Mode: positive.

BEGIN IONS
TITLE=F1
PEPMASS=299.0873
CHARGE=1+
299.0864 100 C12H15N2O7+ (precursor)
255.0971 12 C11H15N2O5+ (CO2 lost)
253.0815 25 C11H13N2O5+ (CH2O2 lost)
211.0712 30 C9H11N2O4+ (C3H4O3 lost)
210.0631 70 C9H10N2O4+•
167.0813 28 C8H11N2O2+ (C4H4O5 lost)
151.0500 41 C7H7N2O2+ (C5H8O5 lost)
136.0613 18 C4H10NO4+ (C8H5NO3 lost)
84.0815 21 C5H10N+
70.0659 19 C4H8N+
END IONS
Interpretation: Ion C12H15N2O7+, likely [M+H]+ of C12H14N2O7; structure open. RT = 0.6 min.
Candidates for C12H14N2O7 [M+H]+, with the chance of each: 0.22 O=C(O)C1=NC(C(=O)O)CC(C=CNC(CO)C(=O)O)=C1 (in silico); 0.78 other

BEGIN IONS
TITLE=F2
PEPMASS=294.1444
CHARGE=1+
294.1445 62 C14H20N3O4+ (precursor)
276.1327 12
147.1125 13 C6H15N2O2+ (C8H5NO2 lost)
129.1022 26 C6H13N2O+ (C8H7NO3 lost)
123.0790 27 C6H9N3+•
120.0810 74 C8H10N+ (C6H10N2O4 lost)
114.0664 16 C4H8N3O+ (C10H12O3 lost)
86.0969 15 C5H12N+
84.0813 100 C5H10N+
70.0657 15 C4H8N+
END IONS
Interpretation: [M+H]+ of C14H19N3O4; probably Phe-Gln, NC(=O)CCC(NC(=O)C(N)Cc1ccccc1)C(=O)O or a near isomer. A better scan would help confirm this. RT = 0.6 min.
Candidates for C14H19N3O4 [M+H]+, with the chance of each: 0.33 Phe-Gln, NC(=O)CCC(NC(=O)C(N)Cc1ccccc1)C(=O)O; 0.67 other

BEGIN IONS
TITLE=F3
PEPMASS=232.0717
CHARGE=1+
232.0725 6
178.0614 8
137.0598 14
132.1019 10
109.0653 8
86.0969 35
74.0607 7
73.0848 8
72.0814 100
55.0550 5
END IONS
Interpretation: Ion formula C11H10N3O3+; adduct and structure open. Another ion of the same compound would help confirm this. RT = 1.0 min

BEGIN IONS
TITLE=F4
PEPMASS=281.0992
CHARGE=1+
281.0989 23 C10H21N2O3S2+ (precursor)
150.0579 12 C5H12NO2S+ (C5H9NOS lost)
136.0757 100 C8H10NO+ (C2H11NO2S2 lost)
104.0531 72 C4H10NS+ (C6H11NO3S lost)
86.0969 10 C5H12N+ (C5H9NO3S2 lost)
84.0815 8 C5H10N+ (C5H11NO3S2 lost)
72.0813 9 C4H10N+
70.0659 7 C4H8N+
61.0113 9 C2H5S+
56.0503 41 C3H6N+
END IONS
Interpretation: [M+H]+ of C10H20N2O3S2; probably H-met-met-oh, CSCCC(N)C(=O)NC(CCSC)C(=O)O or a near isomer. Class: Carboxylic acids and derivatives. RT = 2.1 min.
Candidates for C10H20N2O3S2 [M+H]+, with the chance of each: 0.71 H-met-met-oh, CSCCC(N)C(=O)NC(CCSC)C(=O)O; 0.29 other

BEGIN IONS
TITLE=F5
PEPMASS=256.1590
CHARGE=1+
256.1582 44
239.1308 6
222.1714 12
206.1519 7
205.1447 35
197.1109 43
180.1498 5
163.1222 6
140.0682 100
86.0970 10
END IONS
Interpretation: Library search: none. Formula: undetermined. Neutral losses: H2S to 222.1714. Fragments with one fitting formula: 86.0970 C5H12N+. RT = 2.3 min

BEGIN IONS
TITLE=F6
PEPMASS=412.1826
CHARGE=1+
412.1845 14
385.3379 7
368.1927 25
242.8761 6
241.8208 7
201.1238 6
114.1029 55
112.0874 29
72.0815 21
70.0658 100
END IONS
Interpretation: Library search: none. Ranked ion formulas (unconfirmed): C17H26N5O7+ 0.25. Neutral losses: CO2 to 368.1927. Fragments with one fitting formula: 114.1029 C5H12N3+, 112.0874 C5H10N3+, 70.0658 C4H8N+. Possible markers: 70.0658 (proline immonium). RT = 2.4 min

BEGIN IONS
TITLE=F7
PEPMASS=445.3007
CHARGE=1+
405.2236 48
320.1474 22
302.1381 13
245.1854 25
201.1231 28 C9H17N2O3+
173.1280 47 C8H17N2O2+
86.0969 100 C5H12N+
74.0607 13 C3H8NO+
72.0814 20 C4H10N+
70.0656 12 C4H8N+
END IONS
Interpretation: Ion C21H41N4O6+, likely [M+H]+ of C21H40N4O6; structure open. A better scan would help confirm this. RT = 3.0 min

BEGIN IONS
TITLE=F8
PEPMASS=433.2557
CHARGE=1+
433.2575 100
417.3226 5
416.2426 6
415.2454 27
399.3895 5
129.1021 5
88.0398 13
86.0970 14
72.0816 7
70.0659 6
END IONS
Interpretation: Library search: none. Ranked ion formulas (unconfirmed): C21H33N6O4+ 0.17; C20H37N2O8+ 0.13. Neutral losses: H2O to 415.2454. Fragments with one fitting formula: 129.1021 C6H13N2O+, 88.0398 C3H6NO2+, 86.0970 C5H12N+. Possible markers: 86.0970 (leucine or isoleucine immonium). RT = 3.1 min

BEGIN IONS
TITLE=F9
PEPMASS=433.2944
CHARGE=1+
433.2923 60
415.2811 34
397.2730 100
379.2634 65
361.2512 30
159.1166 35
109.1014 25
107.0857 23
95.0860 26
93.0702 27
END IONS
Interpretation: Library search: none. Formula: undetermined. Neutral losses: 3 H2O to 379.2634. Fragments with one fitting formula: 159.1166 C12H15+, 109.1014 C8H13+, 107.0857 C8H11+, 95.0860 C7H11+, 93.0702 C7H9+. RT = 4.3 min

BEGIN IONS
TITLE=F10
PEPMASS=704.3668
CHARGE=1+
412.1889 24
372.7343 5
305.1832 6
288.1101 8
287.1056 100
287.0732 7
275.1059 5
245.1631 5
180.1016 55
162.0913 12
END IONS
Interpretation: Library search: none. Ranked ion formulas (unconfirmed): C41H51N3NaO6+ 0.10. RT = 4.3 min

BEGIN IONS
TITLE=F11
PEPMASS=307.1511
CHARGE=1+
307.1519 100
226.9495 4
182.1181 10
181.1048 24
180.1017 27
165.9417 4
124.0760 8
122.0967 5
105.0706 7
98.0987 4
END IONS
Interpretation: Ion formula probably C15H24NaO5+. Another ion of the same compound would help confirm this. RT = 4.3 min

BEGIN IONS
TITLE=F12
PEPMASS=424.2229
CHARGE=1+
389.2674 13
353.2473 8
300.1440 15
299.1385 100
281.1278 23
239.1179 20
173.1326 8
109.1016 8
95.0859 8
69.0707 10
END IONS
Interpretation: Ion C24H30N3O4+, likely [M+H]+ of C24H29N3O4; structure open. RT = 4.9 min

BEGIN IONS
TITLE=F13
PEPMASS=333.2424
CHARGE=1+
333.2423 100 C21H33O3+ (precursor)
315.2313 36
297.2210 25 C21H29O+ (2 H2O lost)
255.2103 16 C19H27+ (C2H6O3 lost)
147.1167 96 C11H15+ (C10H18O3 lost)
109.1017 23 C8H13+
107.0859 38 C8H11+
105.0701 24 C8H9+
95.0860 20 C7H11+
81.0704 30 C6H9+
END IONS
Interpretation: Ion C21H33O3+, likely [M+H]+ of C21H32O3; structure open. RT = 5.3 min.
Candidates for C21H32O3 [M+H]+, with the chance of each: 0.30 Alfaxalone, CC(=O)C1CCC2C3CCC4CC(O)CCC4(C)C3C(=O)CC12C; 0.13 CC(=O)C1=CCC2C3CCC4CC(O)C(O)CC4(C)C3CCC12C; 0.12 21-Hydroxypregnenolone, CC12CCC(O)CC1=CCC1C2CCC2(C)C(C(=O)CO)CCC12; 0.08 CC(=O)C1CCC2C3CC(O)=C4CC(O)CCC4(C)C3CCC12C; 0.37 other

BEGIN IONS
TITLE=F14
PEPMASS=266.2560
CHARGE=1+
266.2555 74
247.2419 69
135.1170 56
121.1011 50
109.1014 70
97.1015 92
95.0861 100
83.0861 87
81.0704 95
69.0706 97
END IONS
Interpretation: Ion formula probably C18H33O+. What was isolated is the M+1 isotope of that ion. RT = 8.3 min

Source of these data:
Organism: Rattus norvegicus
Mass spectrometer: Q Exactive
Study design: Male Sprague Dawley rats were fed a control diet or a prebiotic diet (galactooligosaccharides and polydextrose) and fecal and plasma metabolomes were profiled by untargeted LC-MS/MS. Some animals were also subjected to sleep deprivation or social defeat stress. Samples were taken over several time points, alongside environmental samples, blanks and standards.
Material: feces
Latitude and longitude as deposited: 42.06 N, 87.67 W
Time: time point 4
Sleep: sleep deprivation
Extract: methanol-water methanol-water (1:1)
Treatment: prebiotic diet (GOS and polydextrose)
Method: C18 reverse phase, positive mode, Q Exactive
Strain: Sprague Dawley
Study: ONR Primary - Stool and Plasma
Repository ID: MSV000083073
